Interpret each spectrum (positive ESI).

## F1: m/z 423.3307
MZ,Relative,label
423.3293,2.2,precursor
283.1747,5.1,C12H27O7+ (C10H20 lost)
229.2160,3.7,
177.1120,10.6,C8H17O4+
141.1635,2.7,
133.0858,40.9,C6H13O3+
130.0862,5.0,
117.0908,2.3,
107.0702,2.7,
99.1167,2.9,
90.0630,2.2,
89.0596,100.0,C4H9O2+
87.0440,2.3,
85.1011,26.6,C6H13+
83.0854,3.8,
73.0647,5.7,C4H9O+
71.0855,25.2,C5H11+
57.0701,21.8,C4H9+
Identity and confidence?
Tentatively CCCCCCCCCCOCCOCCOCCOCCOCCOCCO or a related isomer (C22H46O7, [M+H]+). (p = 0.60). It comes off at 6.5 min.
Chance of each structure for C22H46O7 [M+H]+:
CCCCCCCCCCOCCOCCOCCOCCOCCOCCO, p=0.60
something else, p=0.40

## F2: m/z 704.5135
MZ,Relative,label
704.5153,4.1,precursor
687.4879,3.8,
273.2421,5.3,C16H33O3+
229.2160,7.7,C14H29O2+
221.1381,3.9,
177.1119,17.9,C8H17O4+
141.1637,3.6,
133.0857,50.5,C6H13O3+
131.0702,3.5,
130.0861,3.9,
117.0908,9.2,C6H13O2+
89.0596,100.0,C4H9O2+
87.0440,11.2,C4H7O2+
85.1011,24.7,C6H13+
83.0854,3.4,
73.0647,9.1,C4H9O+
71.0855,22.0,C5H11+
57.0701,17.9,C4H9+
Which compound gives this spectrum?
Tentatively CCCCCCCCCCOCCOCCOCCOCCOCCOCCOCCOCCOCCOCCOCCOCCO or a related isomer (C34H70O13, [M+NH4]+). Likely class: Organooxygen compounds. (p = 0.53). It comes off at 6.5 min.
Chance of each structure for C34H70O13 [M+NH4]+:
CCCCCCCCCCOCCOCCOCCOCCOCCOCCOCCOCCOCCOCCOCCOCCO, p=0.53
something else, p=0.47

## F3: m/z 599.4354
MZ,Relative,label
213.1847,87.8,C13H25O2+
177.1121,12.9,C8H17O4+
141.1635,3.4,
133.0858,49.9,C6H13O3+
130.0861,7.6,
125.0959,5.2,C8H13O+
117.0910,6.7,C6H13O2+
109.1011,3.7,
107.0857,4.0,C8H11+
97.1011,4.0,
95.0856,3.3,
89.0596,100.0,C4H9O2+
87.0441,7.8,C4H7O2+
85.1011,23.9,C6H13+
83.0854,4.3,C6H11+
73.0648,7.8,C4H9O+
71.0855,24.8,C5H11+
57.0701,17.5,C4H9+
Which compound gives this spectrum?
Tentatively CCCCCCCCCCOCCOCCOCCOCCOCCOCCOCCOCCOCCOCCO or a related isomer (C30H62O11, [M+H]+). (p = 0.57). It comes off at 6.5 min.
Chance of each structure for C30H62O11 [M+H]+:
CCCCCCCCCCOCCOCCOCCOCCOCCOCCOCCOCCOCCOCCO, p=0.57
CCCCCCC(CCC)OCCOCCOCCOCCOCCOCCOCCOCCOCCOCCO, p=0.03
something else, p=0.40

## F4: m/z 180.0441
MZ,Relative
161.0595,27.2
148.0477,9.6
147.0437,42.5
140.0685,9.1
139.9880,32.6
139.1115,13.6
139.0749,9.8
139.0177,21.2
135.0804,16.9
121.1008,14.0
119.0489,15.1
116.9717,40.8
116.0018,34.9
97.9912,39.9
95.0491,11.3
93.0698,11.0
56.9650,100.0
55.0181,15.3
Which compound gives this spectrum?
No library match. No confident formula. Small ions: 55.0181 C3H3O+. It comes off at 6.3 min.

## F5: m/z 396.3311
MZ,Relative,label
380.3083,5.5,
379.3048,37.6,C20H43O6+ (NH3 lost)
273.2416,2.9,
239.1486,20.3,C10H23O6+ (C10H23N lost)
229.2159,7.1,
195.1225,3.0,
177.1119,11.5,C8H17O4+
151.0963,3.6,
141.1635,2.9,
133.0857,50.3,C6H13O3+
130.0863,2.7,
99.1167,2.6,
89.0596,100.0,C4H9O2+
85.1011,26.0,C6H13+
83.0854,3.3,
73.0647,4.4,C4H9O+
71.0855,23.9,C5H11+
57.0701,20.2,C4H9+
Identity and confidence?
Tentatively 2-[2-[2-[2-(2-decoxyethoxy)ethoxy]ethoxy]ethoxy]ethanol, CCCCCCCCCCOCCOCCOCCOCCOCCO or a related isomer (C20H42O6, [M+NH4]+). (p = 0.53). It comes off at 6.5 min.
Chance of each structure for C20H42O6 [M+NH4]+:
2-[2-[2-[2-(2-decoxyethoxy)ethoxy]ethoxy]ethoxy]ethanol, CCCCCCCCCCOCCOCCOCCOCCOCCO, p=0.53
CCCCC(C)CCCCOCCOCCOCCOCCOCCO, p=0.06
CCCCCCC(C)CCOCCOCCOCCOCCOCCO, p=0.05
CC(C)CCCCCCCOCCOCCOCCOCCOCCO, p=0.04
CCCCCC(C)CCCOCCOCCOCCOCCOCCO, p=0.04
something else, p=0.28

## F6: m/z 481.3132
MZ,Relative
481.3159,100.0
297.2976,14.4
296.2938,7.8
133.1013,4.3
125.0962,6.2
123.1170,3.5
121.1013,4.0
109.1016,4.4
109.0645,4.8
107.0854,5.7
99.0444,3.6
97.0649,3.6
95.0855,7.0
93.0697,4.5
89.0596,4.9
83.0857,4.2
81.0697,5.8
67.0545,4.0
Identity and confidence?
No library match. No confident formula. Small ions: 133.1013 C10H13+, 125.0962 C8H13O+, 123.1170 C9H15+, 121.1013 C9H13+, 109.0645 C7H9O+, 107.0854 C8H11+, 99.0444 C5H7O2+, 97.0649 C6H9O+, 95.0855 C7H11+, 93.0697 C7H9+, 89.0596 C4H9O2+, 83.0857 C6H11+, 81.0697 C6H9+, 67.0545 C5H7+. It comes off at 6.3 min.

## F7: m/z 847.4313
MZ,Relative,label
436.2143,4.3,
435.2110,40.8,
322.1464,7.3,
321.1430,100.0,C12H27NaO6P+
221.0545,8.9,C6H15NaO5P+
203.0440,6.8,C6H13NaO4P+
146.9815,21.3,C2H5NaO4P+
115.0752,14.1,C6H11O2+
What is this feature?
Best ion formula, uncertain: C36H74NaO16P2+. (p = 0.80). It comes off at 6.4 min.
Chance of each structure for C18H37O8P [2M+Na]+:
CCCCOCCOP(=O)(OCCOCCCC)OCCOC(=O)CCC (in silico), p=0.14
CCCCOCCOP(=O)(OCCOCCCC)OCCOC(=O)C(C)C (in silico), p=0.04
bis(2-butoxyethyl) 2-(4-oxobutoxy)ethyl phosphate, CCCCOCCOP(=O)(OCCOCCCC)OCCOCCCC=O, p=0.04
something else, p=0.78

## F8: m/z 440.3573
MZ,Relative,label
423.3309,11.3,C22H47O7+ (NH3 lost)
284.1777,3.8,
283.1747,48.4,C12H27O7+ (C10H23N lost)
195.1229,3.5,
177.1118,17.9,C8H17O4+
133.0857,59.9,C6H13O3+
130.0860,4.4,
115.0752,11.6,C6H11O2+
109.1010,3.4,
95.0854,4.7,C7H11+
89.0596,100.0,C4H9O2+
87.0439,4.7,C4H7O2+
85.1011,11.7,C6H13+
83.0854,4.1,C6H11+
81.0698,4.5,C6H9+
71.0855,19.4,C5H11+
59.0493,6.8,C3H7O+
57.0701,16.0,C4H9+
What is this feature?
Tentatively CCCCCCCCCCOCCOCCOCCOCCOCCOCCO or a related isomer (C22H46O7, [M+NH4]+). Likely class: Organooxygen compounds. (p = 0.61). It comes off at 6.4 min.
Chance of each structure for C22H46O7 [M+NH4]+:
CCCCCCCCCCOCCOCCOCCOCCOCCOCCO, p=0.61
CC(C)CCCCCCCOCCOCCOCCOCCOCCOCCO, p=0.06
something else, p=0.33

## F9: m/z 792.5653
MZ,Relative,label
792.5684,3.4,precursor
273.2420,4.2,C16H33O3+
229.2160,7.0,C14H29O2+
221.1382,3.9,
185.1896,2.9,
177.1119,18.4,C8H17O4+
141.1636,3.6,
133.0858,50.0,C6H13O3+
131.0701,4.3,C6H11O3+
130.0862,4.8,
117.0908,10.8,C6H13O2+
89.0596,100.0,C4H9O2+
87.0440,13.0,C4H7O2+
85.1011,23.8,C6H13+
83.0854,3.2,
73.0647,9.6,C4H9O+
71.0855,21.6,C5H11+
57.0701,17.3,C4H9+
Which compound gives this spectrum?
Likely CCCCCCCCCCOCCOCCOCCOCCOCCOCCOCCOCCOCCOCCOCCOCCOCCOCCO or a close isomer (C38H78O15, [M+NH4]+). (p = 0.71). It comes off at 6.5 min.
Chance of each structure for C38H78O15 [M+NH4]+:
CCCCCCCCCCOCCOCCOCCOCCOCCOCCOCCOCCOCCOCCOCCOCCOCCOCCO, p=0.71
something else, p=0.29

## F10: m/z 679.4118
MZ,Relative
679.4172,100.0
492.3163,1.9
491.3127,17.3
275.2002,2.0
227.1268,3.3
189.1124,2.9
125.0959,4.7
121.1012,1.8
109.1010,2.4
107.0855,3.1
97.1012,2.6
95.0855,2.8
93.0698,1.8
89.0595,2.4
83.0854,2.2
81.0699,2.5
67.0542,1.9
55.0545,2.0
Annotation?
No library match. No confident formula. Small ions: 125.0959 C8H13O+, 121.1012 C9H13+, 109.1010 C8H13+, 107.0855 C8H11+, 97.1012 C7H13+, 95.0855 C7H11+, 93.0698 C7H9+, 89.0595 C4H9O2+, 83.0854 C6H11+, 81.0699 C6H9+, 67.0542 C5H7+, 55.0545 C4H7+. It comes off at 6.3 min.

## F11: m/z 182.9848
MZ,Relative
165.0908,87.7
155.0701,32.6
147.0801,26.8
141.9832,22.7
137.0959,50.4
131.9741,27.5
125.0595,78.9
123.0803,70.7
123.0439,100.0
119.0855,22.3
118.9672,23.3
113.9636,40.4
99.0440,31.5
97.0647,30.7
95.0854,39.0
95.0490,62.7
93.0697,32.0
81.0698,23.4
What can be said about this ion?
Likely inorganic or metal-containing ion. This scan alone may not settle the call. (p = 0.78). It comes off at 6.4 min.

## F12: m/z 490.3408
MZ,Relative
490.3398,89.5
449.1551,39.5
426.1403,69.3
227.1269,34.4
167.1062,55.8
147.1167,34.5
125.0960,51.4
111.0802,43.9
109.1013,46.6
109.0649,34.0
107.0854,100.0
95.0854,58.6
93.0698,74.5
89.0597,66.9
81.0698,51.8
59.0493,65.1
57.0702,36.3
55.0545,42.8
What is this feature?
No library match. No confident formula. Small ions: 147.1167 C11H15+, 125.0960 C8H13O+, 111.0802 C7H11O+, 109.1013 C8H13+, 109.0649 C7H9O+, 107.0854 C8H11+, 95.0854 C7H11+, 93.0698 C7H9+, 89.0597 C4H9O2+, 81.0698 C6H9+, 59.0493 C3H7O+, 57.0702 C4H9+, 55.0545 C4H7+. It comes off at 6.3 min.

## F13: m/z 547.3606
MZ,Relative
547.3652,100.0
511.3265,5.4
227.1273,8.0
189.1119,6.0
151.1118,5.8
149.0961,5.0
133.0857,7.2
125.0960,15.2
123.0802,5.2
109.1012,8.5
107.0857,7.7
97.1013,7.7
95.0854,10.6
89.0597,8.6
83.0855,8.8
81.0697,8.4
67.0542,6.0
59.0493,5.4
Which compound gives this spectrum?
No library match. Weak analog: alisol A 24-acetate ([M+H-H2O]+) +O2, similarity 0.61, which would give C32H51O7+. Ranked ion formulas (unconfirmed): C32H51O7+ (score 0.22, explains 96%). Small ions: 151.1118 C10H15O+, 149.0961 C10H13O+, 133.0857 C6H13O3+, 125.0960 C8H13O+, 123.0802 C8H11O+, 109.1012 C8H13+, 107.0857 C8H11+, 97.1013 C7H13+, 95.0854 C7H11+, 89.0597 C4H9O2+, 83.0855 C6H11+, 81.0697 C6H9+, 67.0542 C5H7+, 59.0493 C3H7O+. It comes off at 6.3 min.

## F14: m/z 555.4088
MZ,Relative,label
313.2728,4.4,
229.2162,3.9,
213.1845,12.3,C13H25O2+
177.1119,13.3,C8H17O4+
155.0102,6.7,
133.0857,46.6,C6H13O3+
130.0861,5.8,
125.0958,3.1,
117.0908,6.6,C6H13O2+
107.0701,3.4,
97.1011,3.6,
89.0595,100.0,C4H9O2+
87.0439,7.4,C4H7O2+
85.1011,25.6,C6H13+
83.0854,4.7,C6H11+
73.0647,7.2,C4H9O+
71.0855,26.4,C5H11+
57.0701,21.1,C4H9+
Which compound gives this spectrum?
Tentatively CCCCCCCCCCOCCOCCOCCOCCOCCOCCOCCOCCOCCO or a related isomer (C28H58O10, [M+H]+). (p = 0.51). It comes off at 6.5 min.
Chance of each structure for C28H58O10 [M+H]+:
CCCCCCCCCCOCCOCCOCCOCCOCCOCCOCCOCCOCCO, p=0.51
CC(C)CCCCCCCOCCOCCOCCOCCOCCOCCOCCOCCOCCO, p=0.06
something else, p=0.43

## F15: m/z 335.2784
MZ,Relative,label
335.2790,7.8,precursor
195.1225,18.9,C8H19O5+ (C10H20 lost)
177.1119,6.2,
151.0962,4.9,C6H15O4+ (C12H24O lost)
133.0858,32.3,
130.0862,3.7,
107.0702,6.9,C4H11O3+
99.1167,2.2,
90.0629,2.0,
89.0596,100.0,
85.1011,26.3,C6H13+
83.0854,3.0,
73.0647,3.5,
71.0855,25.6,C5H11+
57.0701,23.7,C4H9+
Which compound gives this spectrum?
Tentatively 2-[2-[2-(2-decoxyethoxy)ethoxy]ethoxy]ethanol, CCCCCCCCCCOCCOCCOCCOCCO or a related isomer (C18H38O5, [M+H]+). (p = 0.70). It comes off at 6.5 min.
Chance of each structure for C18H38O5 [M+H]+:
2-[2-[2-(2-decoxyethoxy)ethoxy]ethoxy]ethanol, CCCCCCCCCCOCCOCCOCCOCCO, p=0.70
something else, p=0.30

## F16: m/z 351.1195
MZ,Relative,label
351.1197,100.0,precursor
277.2159,38.8,
175.1114,19.6,C12H15O+ (C7H5NaO4 lost)
160.1245,11.8,C12H16+•
151.1115,30.8,C10H15O+
150.0673,30.2,C9H10O2+•
133.1011,14.0,C10H13+
121.1010,10.1,C9H13+
109.1011,12.0,C8H13+
107.0854,14.7,C8H11+
99.0803,10.7,C6H11O+
95.0854,12.3,C7H11+
95.0490,13.0,C6H7O+
93.0697,16.0,C7H9+
81.0698,16.9,C6H9+
71.0854,12.5,C5H11+
69.0699,10.4,C5H9+
67.0543,16.9,C5H7+
Best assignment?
The ion is C19H20NaO5+. This ion alone may not settle the call. (p = 0.97). It comes off at 6.3 min.

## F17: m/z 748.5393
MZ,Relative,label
748.5449,3.6,precursor
273.2419,4.5,C16H33O3+
229.2159,7.0,C14H29O2+
221.1380,3.5,
177.1118,17.9,C8H17O4+
141.1636,3.4,
133.0857,50.7,C6H13O3+
131.0701,3.8,
130.0861,4.6,
117.0908,9.1,C6H13O2+
99.1167,2.8,
89.0595,100.0,C4H9O2+
87.0439,12.9,C4H7O2+
85.1011,23.6,C6H13+
83.0854,3.3,
73.0647,8.5,C4H9O+
71.0855,21.5,C5H11+
57.0701,18.0,C4H9+
What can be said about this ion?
Tentatively CCCCCCCCCCOCCOCCOCCOCCOCCOCCOCCOCCOCCOCCOCCOCCOCCO or a related isomer (C36H74O14, [M+NH4]+). (p = 0.60). It comes off at 6.5 min.
Chance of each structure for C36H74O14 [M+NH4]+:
CCCCCCCCCCOCCOCCOCCOCCOCCOCCOCCOCCOCCOCCOCCOCCOCCO, p=0.60
something else, p=0.40

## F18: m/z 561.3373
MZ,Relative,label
561.3398,100.0,precursor
501.3388,22.2,
227.1279,10.2,C12H19O4+
189.1118,7.0,C9H17O4+
133.0860,7.7,
125.0960,13.5,C8H13O+
119.0853,6.8,C9H11+
111.0802,6.8,C7H11O+
109.1013,7.5,C8H13+
107.0856,9.7,C8H11+
99.0438,7.3,C5H7O2+
97.1010,6.7,C7H13+
95.0853,9.4,C7H11+
93.0698,8.3,C7H9+
89.0597,20.1,
83.0853,8.7,C6H11+
81.0697,9.9,C6H9+
59.0493,12.3,C3H7O+
Identity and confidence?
Best ion formula, uncertain: C30H50NaO8+. This scan alone may not settle the call. (p = 0.64). It comes off at 6.4 min.

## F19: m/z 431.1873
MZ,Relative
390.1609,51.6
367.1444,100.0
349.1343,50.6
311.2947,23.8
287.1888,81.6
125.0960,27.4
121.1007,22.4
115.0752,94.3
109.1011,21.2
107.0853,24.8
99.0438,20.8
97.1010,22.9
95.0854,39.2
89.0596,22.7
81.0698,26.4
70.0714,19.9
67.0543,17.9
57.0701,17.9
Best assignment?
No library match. No confident formula. Small ions: 125.0960 C8H13O+, 121.1007 C9H13+, 115.0752 C6H11O2+, 109.1011 C8H13+, 107.0853 C8H11+, 99.0438 C5H7O2+, 97.1010 C7H13+, 95.0854 C7H11+, 89.0596 C4H9O2+, 81.0698 C6H9+, 67.0543 C5H7+, 57.0701 C4H9+. It comes off at 6.4 min.

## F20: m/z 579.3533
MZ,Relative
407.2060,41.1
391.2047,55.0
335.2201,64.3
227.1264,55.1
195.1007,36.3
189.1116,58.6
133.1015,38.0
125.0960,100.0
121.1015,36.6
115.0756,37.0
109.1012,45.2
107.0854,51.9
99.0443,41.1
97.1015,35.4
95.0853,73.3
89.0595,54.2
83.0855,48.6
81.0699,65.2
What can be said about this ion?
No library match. No confident formula. Small ions: 133.1015 C10H13+, 125.0960 C8H13O+, 121.1015 C9H13+, 115.0756 C6H11O2+, 109.1012 C8H13+, 107.0854 C8H11+, 99.0443 C5H7O2+, 97.1015 C7H13+, 95.0853 C7H11+, 89.0595 C4H9O2+, 83.0855 C6H11+, 81.0699 C6H9+. It comes off at 6.4 min.

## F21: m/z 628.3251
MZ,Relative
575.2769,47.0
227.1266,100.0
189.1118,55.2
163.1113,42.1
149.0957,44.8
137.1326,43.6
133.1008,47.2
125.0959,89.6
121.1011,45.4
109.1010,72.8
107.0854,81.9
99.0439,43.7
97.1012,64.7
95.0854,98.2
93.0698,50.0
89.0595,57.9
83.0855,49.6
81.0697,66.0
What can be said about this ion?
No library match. Ranked ion formulas (unconfirmed): C30H50N3O9S+ (score 0.59, explains 100%). If C30H50N3O9S+: main product ions: 575.2769 C30H43N2O7S+, 227.1266 C12H19O4+, 189.1118 C9H17O4+, 163.1113 C11H15O+, 149.0957 C10H13O+, 137.1326 C10H17+, 133.1008 C10H13+, 125.0959 C8H13O+, 121.1011 C9H13+, 109.1010 C8H13+, 107.0854 C8H11+, 99.0439 C5H7O2+, 97.1012 C7H13+, 95.0854 C7H11+, 93.0698 C7H9+, 89.0595 C4H9O2+, 83.0855 C6H11+, 81.0697 C6H9+. It comes off at 6.3 min.

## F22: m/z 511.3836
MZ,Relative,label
229.2158,4.5,C14H29O2+
226.2164,2.2,
213.1842,2.3,
185.1897,2.1,
177.1119,13.0,C8H17O4+
141.1635,3.3,
133.0857,46.0,C6H13O3+
130.0862,6.3,
117.0909,5.2,C6H13O2+
107.0702,2.9,
99.1167,3.1,
89.0596,100.0,C4H9O2+
87.0440,4.9,C4H7O2+
85.1011,26.1,C6H13+
83.0854,3.7,
73.0647,6.9,C4H9O+
71.0855,24.8,C5H11+
57.0701,21.1,C4H9+
Identity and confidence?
Tentatively CCCCCCCCCCOCCOCCOCCOCCOCCOCCOCCOCCO or a related isomer (C26H54O9, [M+H]+). (p = 0.62). It comes off at 6.5 min.
Chance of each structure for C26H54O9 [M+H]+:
CCCCCCCCCCOCCOCCOCCOCCOCCOCCOCCOCCO, p=0.62
something else, p=0.38

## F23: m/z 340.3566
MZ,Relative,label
340.3568,100.0,precursor
212.2370,3.7,C14H30N+ (C8H16O lost)
200.2004,3.3,C12H26NO+ (C10H20 lost)
186.2215,4.5,C12H28N+ (C10H18O lost)
184.2057,5.5,C12H26N+ (C10H20O lost)
156.1466,2.5,
155.1428,41.0,C10H19O+ (C12H27N lost)
127.0120,3.0,
109.1009,2.2,C8H13+
99.0803,8.9,C6H11O+
95.0853,4.5,C7H11+
91.0541,4.0,
81.0699,3.5,C6H9+
72.0807,5.8,C4H10N+
71.0855,6.6,C5H11+
71.0492,5.0,C4H7O+
69.0699,2.5,C5H9+
57.0701,3.4,C4H9+
Which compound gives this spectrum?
Best ion formula, uncertain: C22H46NO+. (p = 0.82). It comes off at 6.4 min.
Chance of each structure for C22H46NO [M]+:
CCCCCCCCCC[N+](C)(C)CCCCC(=O)CCCCC (in silico), p=0.15
something else, p=0.85

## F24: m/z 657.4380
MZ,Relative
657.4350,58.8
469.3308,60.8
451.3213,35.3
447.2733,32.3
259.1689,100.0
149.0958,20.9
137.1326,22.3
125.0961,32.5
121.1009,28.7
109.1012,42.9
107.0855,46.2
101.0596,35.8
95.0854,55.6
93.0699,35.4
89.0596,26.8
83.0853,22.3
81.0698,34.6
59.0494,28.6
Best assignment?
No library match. No confident formula. Small ions: 149.0958 C10H13O+, 137.1326 C10H17+, 125.0961 C8H13O+, 121.1009 C9H13+, 109.1012 C8H13+, 107.0855 C8H11+, 101.0596 C5H9O2+, 95.0854 C7H11+, 93.0699 C7H9+, 89.0596 C4H9O2+, 83.0853 C6H11+, 81.0698 C6H9+, 59.0494 C3H7O+. It comes off at 6.4 min.

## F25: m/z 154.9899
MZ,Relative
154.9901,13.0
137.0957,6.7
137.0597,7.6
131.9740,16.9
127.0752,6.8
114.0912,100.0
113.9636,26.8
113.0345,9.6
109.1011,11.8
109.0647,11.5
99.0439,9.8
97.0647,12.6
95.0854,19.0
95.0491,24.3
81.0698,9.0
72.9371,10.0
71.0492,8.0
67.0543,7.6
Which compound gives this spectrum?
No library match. No confident formula. It comes off at 6.3 min.

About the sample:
Source given for the study: built environment
Instrument: Q Exactive
Run details: setting: research building; method: C18 positive ESI Q Exactive Plus; extract: 50% ethanol; material: linoleum surface swab; surface location: floor_Lab
Study: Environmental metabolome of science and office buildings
